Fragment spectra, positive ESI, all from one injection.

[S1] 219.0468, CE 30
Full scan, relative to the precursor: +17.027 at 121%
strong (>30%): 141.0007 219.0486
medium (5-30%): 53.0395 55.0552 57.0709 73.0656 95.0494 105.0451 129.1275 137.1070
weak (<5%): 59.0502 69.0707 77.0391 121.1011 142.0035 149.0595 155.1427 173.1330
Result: Likely Diphenylsulfone, O=S(=O)(c1ccccc1)c1ccccc1 (C12H10O2S, [M+H]+). Class: Benzene and substituted derivatives. (p = 0.90). Observed at 12.6 min.
Peaks:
53.0395: C4H5+ (loss of C8H6O2S)
55.0552: C4H7+ (loss of C8H4O2S)
77.0391: C6H5+ phenyl
95.0494: C6H7O+ (loss of C6H4OS)
141.0007: C6H5O2S+ (piece *S(=O)(=O)c1ccccc1)
149.0595: C9H9O2+ (loss of C3H2S)
219.0486: C12H11O2S+ precursor
Chance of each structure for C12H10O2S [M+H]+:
90% Diphenylsulfone, O=S(=O)(c1ccccc1)c1ccccc1
10% none of these

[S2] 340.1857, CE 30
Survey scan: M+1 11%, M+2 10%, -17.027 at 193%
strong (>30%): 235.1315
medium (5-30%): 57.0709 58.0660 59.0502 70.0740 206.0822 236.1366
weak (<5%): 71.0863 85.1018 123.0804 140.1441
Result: Ion formula probably C16H26N3O5+. The call may need more than this one scan. (p = 0.69). Observed at 12.6 min.
Peaks:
57.0709: C4H9+
58.0660: C3H8N+
59.0502: C3H7O+
206.0822: C11H12NO3+ (loss of C5H14N2O2)
235.1315: C12H17N3O2+•

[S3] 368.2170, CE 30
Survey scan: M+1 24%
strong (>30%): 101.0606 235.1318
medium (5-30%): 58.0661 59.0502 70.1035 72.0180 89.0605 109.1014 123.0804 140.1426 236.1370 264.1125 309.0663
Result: Ion formula probably C18H30N3O5+. A better scan would help confirm this. (p = 0.73). Observed at 12.6 min.
Peaks:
58.0661: C3H8N+
59.0502: C3H7O+
101.0606: C5H9O2+
109.1014: C8H13+
123.0804: C8H11O+
235.1318: C12H17N3O2+•

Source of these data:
Sample origin: Homo sapiens
Acquired on: Agilent 6545 QTOF
Sample metadata: genotype: control (empty vector); extract: 80% methanol; material: breast cancer cells; strain: MDA-MB-231; chromatography: Reversed phase; Agilent InfityLab Poroshell 120 SB-C18 (100 x 2.1mm, 2.7um)
Study: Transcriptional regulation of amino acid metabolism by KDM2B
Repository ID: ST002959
